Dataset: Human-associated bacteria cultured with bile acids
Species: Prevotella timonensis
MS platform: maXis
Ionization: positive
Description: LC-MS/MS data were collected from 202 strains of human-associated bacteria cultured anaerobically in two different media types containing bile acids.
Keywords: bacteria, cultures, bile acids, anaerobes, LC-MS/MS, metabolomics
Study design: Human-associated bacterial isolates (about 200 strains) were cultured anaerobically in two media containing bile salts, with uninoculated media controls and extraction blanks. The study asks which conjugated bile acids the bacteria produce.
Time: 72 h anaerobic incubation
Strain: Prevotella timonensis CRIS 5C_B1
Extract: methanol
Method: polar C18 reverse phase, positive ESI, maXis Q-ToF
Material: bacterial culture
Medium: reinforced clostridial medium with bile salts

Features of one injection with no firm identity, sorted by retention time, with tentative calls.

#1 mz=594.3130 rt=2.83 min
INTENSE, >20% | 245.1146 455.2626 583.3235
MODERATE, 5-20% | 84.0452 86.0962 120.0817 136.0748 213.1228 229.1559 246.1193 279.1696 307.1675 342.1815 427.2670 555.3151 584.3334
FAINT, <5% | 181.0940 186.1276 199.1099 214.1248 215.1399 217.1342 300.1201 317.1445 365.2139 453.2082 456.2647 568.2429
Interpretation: Low-mass fragments fit 120.0817 C8H10N+, 86.0962 C5H12N+, 84.0452 C4H6NO+.

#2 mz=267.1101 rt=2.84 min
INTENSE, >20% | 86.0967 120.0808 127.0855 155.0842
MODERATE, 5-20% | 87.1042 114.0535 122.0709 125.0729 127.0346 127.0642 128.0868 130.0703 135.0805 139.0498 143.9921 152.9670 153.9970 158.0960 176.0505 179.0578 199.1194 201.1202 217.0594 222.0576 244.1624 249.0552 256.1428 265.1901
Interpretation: Best ion formula, uncertain: C11H15N4O4+. This scan alone may not settle the call.

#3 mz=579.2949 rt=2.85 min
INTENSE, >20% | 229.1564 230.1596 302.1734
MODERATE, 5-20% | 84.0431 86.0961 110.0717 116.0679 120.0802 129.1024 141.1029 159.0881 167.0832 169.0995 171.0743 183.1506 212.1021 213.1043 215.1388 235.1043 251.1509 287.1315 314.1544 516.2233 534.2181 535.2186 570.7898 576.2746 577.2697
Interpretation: Low-mass fragments fit 141.1029 C7H13N2O+, 129.1024 C6H13N2O+, 120.0802 C8H10N+, 86.0961 C5H12N+. Often a marker: 86.0961 (leucine or isoleucine immonium); isomers are possible.

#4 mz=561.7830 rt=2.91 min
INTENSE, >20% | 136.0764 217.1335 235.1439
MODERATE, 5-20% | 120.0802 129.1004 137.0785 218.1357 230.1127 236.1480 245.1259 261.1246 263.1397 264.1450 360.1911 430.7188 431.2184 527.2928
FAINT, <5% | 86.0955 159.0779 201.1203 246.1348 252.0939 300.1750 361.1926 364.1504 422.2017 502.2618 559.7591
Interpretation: Low-mass fragments fit 136.0764 C8H10NO+, 120.0802 C8H10N+. Often a marker: 136.0764 (tyrosine immonium); isomers are possible.

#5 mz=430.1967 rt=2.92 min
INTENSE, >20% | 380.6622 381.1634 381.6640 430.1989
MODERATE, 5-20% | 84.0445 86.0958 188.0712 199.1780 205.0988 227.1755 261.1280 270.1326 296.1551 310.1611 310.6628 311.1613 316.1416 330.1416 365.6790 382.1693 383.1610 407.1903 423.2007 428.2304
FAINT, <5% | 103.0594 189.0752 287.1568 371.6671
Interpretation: Low-mass fragments fit 86.0958 C5H12N+, 84.0445 C4H6NO+.

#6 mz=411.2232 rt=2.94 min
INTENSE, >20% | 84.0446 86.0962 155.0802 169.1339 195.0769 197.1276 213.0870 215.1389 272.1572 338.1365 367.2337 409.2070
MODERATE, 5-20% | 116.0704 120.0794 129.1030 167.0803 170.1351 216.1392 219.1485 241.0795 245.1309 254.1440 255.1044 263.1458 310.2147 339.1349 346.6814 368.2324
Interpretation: Best ion formula, uncertain: C19H31N4O6+. This scan alone may not settle the call.
Peak formulas, by exact mass: 84.0446 C4H6NO+; 86.0962 C5H12N+; 116.0704 C5H10NO2+; 129.1030 C6H13N2O+; 169.1339 C9H17N2O+; 195.0769 C9H11N2O3+; 197.1276 C10H17N2O2+; 213.0870 C9H13N2O4+; 215.1389 C10H19N2O3+; 216.1392 C14H18NO+; 219.1485 C13H19N2O+; 338.1365 C15H20N3O6+ (C4H11N lost); 367.2337 C18H31N4O4+ (CO2 lost)

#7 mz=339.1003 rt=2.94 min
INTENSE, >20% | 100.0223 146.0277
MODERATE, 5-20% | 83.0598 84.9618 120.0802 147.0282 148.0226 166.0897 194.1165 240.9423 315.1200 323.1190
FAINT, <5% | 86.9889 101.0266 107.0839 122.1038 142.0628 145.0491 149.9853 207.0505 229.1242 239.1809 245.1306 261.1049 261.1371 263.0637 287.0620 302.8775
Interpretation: Likely formula C15H18N2O5S ([M+H]+, ion C15H19N2O5S+). This scan alone may not settle the call.
Peak formulas, by exact mass: 83.0598 C4H7N2+; 100.0223 C4H6NS+; 120.0802 C8H10N+; 145.0491 C6H9O4+; 146.0277 C5H8NO2S+; 149.9853 C3H4NO4S+; 194.1165 C11H16NO2+; 261.1049 C14H17N2OS+ (CH2O4 lost)

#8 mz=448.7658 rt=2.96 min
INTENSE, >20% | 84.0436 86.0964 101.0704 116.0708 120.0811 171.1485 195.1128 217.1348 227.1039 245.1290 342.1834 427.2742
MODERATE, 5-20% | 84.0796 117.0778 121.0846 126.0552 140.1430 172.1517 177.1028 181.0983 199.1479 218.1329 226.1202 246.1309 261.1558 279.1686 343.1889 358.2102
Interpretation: Low-mass fragments fit 140.1430 C9H18N+, 126.0552 C6H8NO2+, 120.0811 C8H10N+, 116.0708 C5H10NO2+, 101.0704 C4H9N2O+, 86.0964 C5H12N+, 84.0436 C4H6NO+. Often a marker: 120.0811 (phenylalanine immonium), 86.0964 (leucine or isoleucine immonium), 84.0436 (glutamate or glutamine fragment); isomers are possible.

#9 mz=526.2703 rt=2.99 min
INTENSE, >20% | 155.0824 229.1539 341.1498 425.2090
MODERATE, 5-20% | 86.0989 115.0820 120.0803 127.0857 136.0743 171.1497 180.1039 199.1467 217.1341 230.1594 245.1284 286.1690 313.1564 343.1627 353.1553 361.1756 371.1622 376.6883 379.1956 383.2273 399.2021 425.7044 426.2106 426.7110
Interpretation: Low-mass fragments fit 171.1497 C9H19N2O+, 120.0803 C8H10N+. Often a marker: 120.0803 (phenylalanine immonium); isomers are possible.

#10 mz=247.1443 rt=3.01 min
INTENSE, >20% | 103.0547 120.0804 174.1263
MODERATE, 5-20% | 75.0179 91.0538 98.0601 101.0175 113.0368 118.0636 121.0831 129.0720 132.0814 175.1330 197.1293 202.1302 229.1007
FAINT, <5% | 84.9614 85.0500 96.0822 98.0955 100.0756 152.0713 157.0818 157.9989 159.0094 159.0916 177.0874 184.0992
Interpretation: Best ion formula, uncertain: C14H19N2O2+.
Peak formulas, by exact mass: 91.0538 C7H7+; 98.0601 C5H8NO+; 100.0756 C5H10NO+; 103.0547 C8H7+; 120.0804 C8H10N+; 132.0814 C9H10N+; 152.0713 C8H10NO2+ (C6H9N lost); 159.0916 C10H11N2+ (C4H8O2 lost); 197.1293 C10H17N2O2+ (C4H2 lost)

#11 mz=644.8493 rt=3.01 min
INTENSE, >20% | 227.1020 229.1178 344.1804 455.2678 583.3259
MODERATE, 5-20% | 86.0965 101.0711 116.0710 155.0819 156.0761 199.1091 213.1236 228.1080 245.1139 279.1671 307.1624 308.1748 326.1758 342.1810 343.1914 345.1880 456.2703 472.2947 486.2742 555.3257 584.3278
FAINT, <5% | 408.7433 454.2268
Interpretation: Low-mass fragments fit 156.0761 C6H10N3O2+, 116.0710 C5H10NO2+, 101.0711 C4H9N2O+, 86.0965 C5H12N+.

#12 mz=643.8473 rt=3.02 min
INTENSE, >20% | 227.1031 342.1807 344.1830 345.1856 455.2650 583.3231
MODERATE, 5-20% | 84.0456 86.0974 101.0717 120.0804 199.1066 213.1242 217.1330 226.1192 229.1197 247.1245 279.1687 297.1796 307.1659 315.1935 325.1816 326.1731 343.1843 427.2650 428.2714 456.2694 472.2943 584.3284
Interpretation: Low-mass fragments fit 120.0804 C8H10N+, 101.0717 C4H9N2O+.

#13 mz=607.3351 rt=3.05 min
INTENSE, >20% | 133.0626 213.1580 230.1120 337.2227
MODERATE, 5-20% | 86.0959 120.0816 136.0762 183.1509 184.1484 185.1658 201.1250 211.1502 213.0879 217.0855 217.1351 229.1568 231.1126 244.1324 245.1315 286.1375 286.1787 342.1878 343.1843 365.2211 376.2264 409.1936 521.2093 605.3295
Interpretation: Low-mass fragments fit 136.0762 C8H10NO+, 120.0816 C8H10N+, 86.0959 C5H12N+.

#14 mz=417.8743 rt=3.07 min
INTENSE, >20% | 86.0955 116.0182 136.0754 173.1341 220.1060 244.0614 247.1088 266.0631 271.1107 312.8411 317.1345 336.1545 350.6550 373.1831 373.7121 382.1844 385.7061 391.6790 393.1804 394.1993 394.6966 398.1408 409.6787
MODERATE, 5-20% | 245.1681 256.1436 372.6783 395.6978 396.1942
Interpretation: Low-mass fragments fit 86.0955 C5H12N+. Often a marker: 86.0955 (leucine or isoleucine immonium); isomers are possible.

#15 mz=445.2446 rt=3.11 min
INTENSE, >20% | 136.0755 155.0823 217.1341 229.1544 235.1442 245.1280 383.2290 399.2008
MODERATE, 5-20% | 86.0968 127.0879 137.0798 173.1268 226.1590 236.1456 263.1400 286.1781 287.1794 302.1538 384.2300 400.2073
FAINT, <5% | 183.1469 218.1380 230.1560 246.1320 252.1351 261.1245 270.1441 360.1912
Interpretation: Neutral losses: C2H6O to 399.2008. Low-mass fragments fit 86.0968 C5H12N+. Ranked ion formulas (unconfirmed): C23H33N4O5+, score 0.19.

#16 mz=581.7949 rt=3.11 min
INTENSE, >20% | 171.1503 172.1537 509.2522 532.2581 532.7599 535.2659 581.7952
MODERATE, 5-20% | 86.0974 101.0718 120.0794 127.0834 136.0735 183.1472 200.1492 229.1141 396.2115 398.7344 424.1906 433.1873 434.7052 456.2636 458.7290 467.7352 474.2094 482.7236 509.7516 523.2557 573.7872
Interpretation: Low-mass fragments fit 101.0718 C4H9N2O+, 86.0974 C5H12N+. Often a marker: 86.0974 (leucine or isoleucine immonium); isomers are possible.

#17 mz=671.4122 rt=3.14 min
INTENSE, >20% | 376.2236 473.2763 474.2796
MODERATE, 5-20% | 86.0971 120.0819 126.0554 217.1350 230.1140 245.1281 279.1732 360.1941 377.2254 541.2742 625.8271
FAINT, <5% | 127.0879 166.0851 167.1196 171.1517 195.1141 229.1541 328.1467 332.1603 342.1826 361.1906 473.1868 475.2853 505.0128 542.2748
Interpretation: [M+H]+ of C35H54N6O7; a weak lead is CC(C)CC(NC(=O)C(Cc1ccccc1)NC(=O)C1CCCN1C(=O)C1CCCN1C(=O)C(NC(=O)C(N)C(C)C)C(C)C)C(=O)O or something close to it. Likely class: Polypeptides.
Peak formulas, by exact mass: 86.0971 C5H12N+; 126.0554 C6H8NO2+; 230.1140 C9H16N3O4+; 245.1281 C14H17N2O2+; 279.1732 C20H23O+; 376.2236 C20H30N3O4+; 473.2763 C25H37N4O5+; 541.2742 C27H37N6O6+
Chance of each structure for C35H54N6O7 [M+H]+: CC(C)CC(NC(=O)C(Cc1ccccc1)NC(=O)C1CCCN1C(=O)C1CCCN1C(=O)C(NC(=O)C(N)C(C)C)C(C)C)C(=O)O, p=56%; CCC(C)C(NC(=O)C(Cc1ccccc1)NC(=O)C1CCCN1C(=O)C1CCCN1C(=O)C(NC(=O)C(N)C(C)C)C(C)C)C(=O)O (in silico), p=5%; not listed, p=39%

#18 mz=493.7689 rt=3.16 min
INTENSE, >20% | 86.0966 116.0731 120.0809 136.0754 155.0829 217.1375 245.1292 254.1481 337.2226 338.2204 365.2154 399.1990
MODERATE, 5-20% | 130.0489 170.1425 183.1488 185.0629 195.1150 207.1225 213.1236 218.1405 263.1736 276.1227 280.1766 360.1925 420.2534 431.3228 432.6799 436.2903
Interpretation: Low-mass fragments fit 120.0809 C8H10N+, 86.0966 C5H12N+. Often a marker: 120.0809 (phenylalanine immonium), 86.0966 (leucine or isoleucine immonium); isomers are possible.

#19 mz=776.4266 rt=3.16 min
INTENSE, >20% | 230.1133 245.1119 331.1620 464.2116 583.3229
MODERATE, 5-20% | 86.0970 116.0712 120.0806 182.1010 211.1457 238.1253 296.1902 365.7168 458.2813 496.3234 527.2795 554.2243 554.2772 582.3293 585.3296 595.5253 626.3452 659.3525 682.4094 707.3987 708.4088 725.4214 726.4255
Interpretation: Low-mass fragments fit 120.0806 C8H10N+, 116.0712 C5H10NO2+, 86.0970 C5H12N+. Often a marker: 120.0806 (phenylalanine immonium); isomers are possible.
